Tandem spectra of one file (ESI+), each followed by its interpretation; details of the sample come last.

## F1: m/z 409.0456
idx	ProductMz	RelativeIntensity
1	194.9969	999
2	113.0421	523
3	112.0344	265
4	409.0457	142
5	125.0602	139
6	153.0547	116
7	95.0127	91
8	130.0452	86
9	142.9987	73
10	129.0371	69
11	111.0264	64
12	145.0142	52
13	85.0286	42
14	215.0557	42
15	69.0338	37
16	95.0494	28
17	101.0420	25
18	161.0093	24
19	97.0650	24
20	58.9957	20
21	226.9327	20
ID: Formula candidates: C15H13N4O8S+ 0.58. Top candidate: [M+H]+ of C15H12N4O8S. Under C15H13N4O8S+: assigned ions: 153.0547 C8H9O3+, 142.9987 C5H3O5+, 125.0602 C7H9O2+, 111.0264 C6H7S+, 95.0127 C5H3O2+, 85.0286 C4H5O2+. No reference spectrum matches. Retention 6.4 min.

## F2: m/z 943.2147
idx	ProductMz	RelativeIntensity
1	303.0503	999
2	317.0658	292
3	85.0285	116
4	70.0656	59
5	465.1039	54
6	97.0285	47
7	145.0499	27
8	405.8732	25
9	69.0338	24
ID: By mass alone: 85.0285 C4H5O2+, 70.0656 C4H8N+. No confident formula. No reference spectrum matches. Retention 6.4 min.

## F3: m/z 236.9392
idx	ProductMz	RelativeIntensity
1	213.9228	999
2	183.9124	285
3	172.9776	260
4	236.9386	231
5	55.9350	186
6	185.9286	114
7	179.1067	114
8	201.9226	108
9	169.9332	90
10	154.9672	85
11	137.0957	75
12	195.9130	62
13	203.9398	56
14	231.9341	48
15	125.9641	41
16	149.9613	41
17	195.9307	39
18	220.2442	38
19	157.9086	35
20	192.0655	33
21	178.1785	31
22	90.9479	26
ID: Reads as inorganic or metal-containing ion. Confidence 0.80. Retention 6.5 min.

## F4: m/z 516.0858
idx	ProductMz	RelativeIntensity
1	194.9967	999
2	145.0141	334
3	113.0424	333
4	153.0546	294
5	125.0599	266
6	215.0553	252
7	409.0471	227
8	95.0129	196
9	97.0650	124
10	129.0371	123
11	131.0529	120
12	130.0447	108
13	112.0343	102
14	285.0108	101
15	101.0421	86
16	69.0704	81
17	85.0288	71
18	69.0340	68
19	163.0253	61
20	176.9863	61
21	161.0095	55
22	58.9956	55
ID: By mass alone: 153.0546 C8H9O3+, 125.0599 C7H9O2+, 97.0650 C6H9O+, 95.0129 C5H3O2+, 85.0288 C4H5O2+, 69.0704 C5H9+, 69.0340 C4H5O+. No confident formula. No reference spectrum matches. Retention 6.5 min.

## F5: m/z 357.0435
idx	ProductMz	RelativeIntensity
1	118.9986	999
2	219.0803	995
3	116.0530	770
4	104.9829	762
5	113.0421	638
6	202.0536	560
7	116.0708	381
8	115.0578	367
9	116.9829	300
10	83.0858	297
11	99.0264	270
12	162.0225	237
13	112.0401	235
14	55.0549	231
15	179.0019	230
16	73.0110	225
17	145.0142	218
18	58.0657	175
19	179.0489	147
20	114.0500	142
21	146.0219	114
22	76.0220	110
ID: By mass alone: 116.0708 C5H10NO2+, 83.0858 C6H11+, 58.0657 C3H8N+. Formula candidates: C10H17N2O8S2+ 0.09. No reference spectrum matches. Retention 6.5 min.

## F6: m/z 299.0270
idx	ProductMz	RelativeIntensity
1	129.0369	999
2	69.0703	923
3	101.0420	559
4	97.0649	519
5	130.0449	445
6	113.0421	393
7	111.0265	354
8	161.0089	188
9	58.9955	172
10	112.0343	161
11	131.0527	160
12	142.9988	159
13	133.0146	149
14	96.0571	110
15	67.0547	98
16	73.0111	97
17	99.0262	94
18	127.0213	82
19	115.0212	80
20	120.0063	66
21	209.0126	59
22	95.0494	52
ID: Formula candidates: C10H11N4O3S2+ 0.89. Top candidate: [M+H]+ of C10H10N4O3S2. Under C10H11N4O3S2+: fragment formulas: 209.0126 C7H5N4O2S+, 142.9988 C6H7S2+, 129.0369 C6H9OS+, 127.0213 C6H7OS+, 115.0212 C5H7OS+, 113.0421 C6H9S+, 111.0265 C6H7S+, 99.0262 C5H7S+, 97.0649 C6H9O+, 95.0494 C6H7O+, 73.0111 C3H5S+, 67.0547 C5H7+, 58.9955 C2H3S+. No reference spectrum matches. Retention 6.5 min.

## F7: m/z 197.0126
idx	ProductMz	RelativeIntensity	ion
1	104.9829	999	C3H5S2+ (loss of C3H8OS)
2	78.9674	309	CH3S2+
3	80.9466	233	HOS2+
4	113.9638	138
5	73.0109	113	C3H5S+
6	96.9236	109
7	75.0266	94	C3H7S+
8	122.9935	84	C3H7OS2+ (loss of C3H6S)
9	114.9660	76
10	169.1220	71
11	61.0112	59	C2H5S+
12	138.9705	42	C3H7S3+ (loss of C3H6O)
13	115.0579	36
14	81.0700	33
15	58.9956	29
16	72.9375	29
17	165.0178	22
18	95.0857	21
19	131.9745	21
ID: Best ion formula, uncertain: C6H13OS3+. Confidence 0.87. Retention 6.4 min.
Chance of each structure for C6H12OS3 [M+H]+: C=CC[S+]([O-])C(CS)CS (in silico) (9%) | CC=CSSSCC(C)O (in silico) (3%) | not listed (88%)

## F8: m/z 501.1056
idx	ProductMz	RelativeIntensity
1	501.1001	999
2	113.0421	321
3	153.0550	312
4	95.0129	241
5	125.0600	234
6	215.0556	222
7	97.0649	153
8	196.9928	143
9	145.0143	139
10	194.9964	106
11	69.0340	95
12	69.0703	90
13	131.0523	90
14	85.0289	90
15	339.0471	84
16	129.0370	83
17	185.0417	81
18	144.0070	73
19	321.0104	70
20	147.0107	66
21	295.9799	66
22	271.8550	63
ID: By mass alone: 153.0550 C8H9O3+, 125.0600 C7H9O2+, 97.0649 C6H9O+, 95.0129 C5H3O2+, 85.0289 C4H5O2+, 69.0703 C5H9+, 69.0340 C4H5O+. No confident formula. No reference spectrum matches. Retention 6.4 min.

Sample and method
Instrument: Q Exactive
Method: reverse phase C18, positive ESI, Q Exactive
Material: Onions
Extract: methanol-water 4:1
Dataset: Burger ingredients common human diet
MassIVE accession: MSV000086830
